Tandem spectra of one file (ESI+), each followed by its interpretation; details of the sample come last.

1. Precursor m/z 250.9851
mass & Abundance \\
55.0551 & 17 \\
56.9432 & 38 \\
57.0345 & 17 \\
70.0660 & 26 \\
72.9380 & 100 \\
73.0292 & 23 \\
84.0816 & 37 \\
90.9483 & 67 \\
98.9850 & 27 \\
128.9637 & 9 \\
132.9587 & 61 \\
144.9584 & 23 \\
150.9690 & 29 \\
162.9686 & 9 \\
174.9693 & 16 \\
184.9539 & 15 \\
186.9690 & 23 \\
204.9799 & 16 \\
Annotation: Likely inorganic or metal-containing ion. It comes off at 97 s. Energy setting: 60.

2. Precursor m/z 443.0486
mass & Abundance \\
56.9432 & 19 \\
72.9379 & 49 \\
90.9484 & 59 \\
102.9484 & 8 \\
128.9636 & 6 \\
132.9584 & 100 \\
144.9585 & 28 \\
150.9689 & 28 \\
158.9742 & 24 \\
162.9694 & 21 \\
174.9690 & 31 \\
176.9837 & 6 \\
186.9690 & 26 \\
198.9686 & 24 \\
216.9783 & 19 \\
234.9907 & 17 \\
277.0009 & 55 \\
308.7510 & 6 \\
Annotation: Likely inorganic or metal-containing ion. It comes off at 99 s. Energy setting: 60.

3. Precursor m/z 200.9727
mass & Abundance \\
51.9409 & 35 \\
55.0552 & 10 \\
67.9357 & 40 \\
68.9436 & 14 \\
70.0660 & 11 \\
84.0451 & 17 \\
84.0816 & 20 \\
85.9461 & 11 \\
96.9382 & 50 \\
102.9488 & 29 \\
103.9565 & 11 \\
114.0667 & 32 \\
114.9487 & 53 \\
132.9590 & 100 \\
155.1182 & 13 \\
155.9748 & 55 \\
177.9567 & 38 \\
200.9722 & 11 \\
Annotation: Likely inorganic or metal-containing ion. It comes off at 99 s. Energy setting: 60.

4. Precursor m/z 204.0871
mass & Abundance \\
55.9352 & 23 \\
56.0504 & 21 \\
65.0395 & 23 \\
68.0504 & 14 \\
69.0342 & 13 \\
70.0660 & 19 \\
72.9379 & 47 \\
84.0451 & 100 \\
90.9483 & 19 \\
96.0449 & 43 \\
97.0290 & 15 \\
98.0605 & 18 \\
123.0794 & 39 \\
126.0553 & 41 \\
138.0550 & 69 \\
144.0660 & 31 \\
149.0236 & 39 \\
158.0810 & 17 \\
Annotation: Precursor loses C2H4O2 to 144.0660. Fragment formulas: 138.0550 C7H8NO2+, 84.0451 C4H6NO+. [M+H-H2O]+ of C8H15NO6; a weak lead is N-acetylglucosamine, CC(=O)NC1C(O)OC(CO)C(O)C1O or something close to it. It comes off at 101 s. Energy setting: 60.
Possible structures for C8H15NO6 [M+H-H2O]+ (probability): 28% N-acetylglucosamine, CC(=O)NC1C(O)OC(CO)C(O)C1O | 5% N-Acetyl-D-Mannosamine, CC(=O)NC(C=O)C(O)C(O)C(O)CO | 67% not listed

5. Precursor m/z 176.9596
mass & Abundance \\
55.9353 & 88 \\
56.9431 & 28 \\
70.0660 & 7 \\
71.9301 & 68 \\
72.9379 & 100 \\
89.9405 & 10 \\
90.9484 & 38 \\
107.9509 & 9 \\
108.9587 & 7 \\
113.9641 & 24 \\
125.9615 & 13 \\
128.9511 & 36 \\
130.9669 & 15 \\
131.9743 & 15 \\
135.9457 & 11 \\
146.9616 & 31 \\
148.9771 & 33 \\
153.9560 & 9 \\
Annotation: Likely inorganic or metal-containing ion. It comes off at 103 s. Energy setting: 60.

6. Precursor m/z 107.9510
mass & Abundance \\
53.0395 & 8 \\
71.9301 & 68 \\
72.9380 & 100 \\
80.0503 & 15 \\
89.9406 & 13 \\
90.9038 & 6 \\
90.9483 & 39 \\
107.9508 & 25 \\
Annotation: Likely inorganic or metal-containing ion. It comes off at 105 s. Energy setting: 60.

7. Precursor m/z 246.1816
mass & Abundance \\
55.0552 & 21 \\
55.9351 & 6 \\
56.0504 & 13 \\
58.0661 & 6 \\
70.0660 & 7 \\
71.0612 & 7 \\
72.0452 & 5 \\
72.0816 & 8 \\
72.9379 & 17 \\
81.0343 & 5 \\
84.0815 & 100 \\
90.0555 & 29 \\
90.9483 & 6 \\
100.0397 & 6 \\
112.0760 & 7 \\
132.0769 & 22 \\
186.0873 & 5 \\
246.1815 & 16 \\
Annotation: Peaks explained: 132.0769 C4H10N3O2+, 90.0555 C3H8NO2+, 84.0815 C5H10N+. Likely formula C11H23N3O3 ([M+H]+, ion C11H24N3O3+). The spectrum may be mixed. It comes off at 107 s. Energy setting: 60.
Possible structures for C11H23N3O3 [M+H]+ (probability): 26% N8-succinylspermidine, NCCCNCCCCNC(=O)CCC(=O)O | 74% not listed

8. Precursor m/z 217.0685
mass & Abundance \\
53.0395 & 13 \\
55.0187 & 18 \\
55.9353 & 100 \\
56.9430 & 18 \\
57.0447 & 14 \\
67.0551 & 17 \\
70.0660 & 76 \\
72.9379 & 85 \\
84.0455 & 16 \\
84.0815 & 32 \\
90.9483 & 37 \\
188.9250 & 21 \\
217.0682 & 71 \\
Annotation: Low-mass fragments fit 70.0660 C4H8N+, 67.0551 C5H7+, 57.0447 C2H5N2+. The spectrum may be mixed. It comes off at 108 s. Energy setting: 60.

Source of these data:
Species: Rattus norvegicus
Acquired on: Thermo Q Exactive Orbitrap
Material: feces
Treatment: normal saline (control)
Health: healthy control
Sample: chromatography: Reversed phase; ACQUITY UPLC HSS T3 (100 x 2.1mm, 1.8um); duration: 2 weeks
Project: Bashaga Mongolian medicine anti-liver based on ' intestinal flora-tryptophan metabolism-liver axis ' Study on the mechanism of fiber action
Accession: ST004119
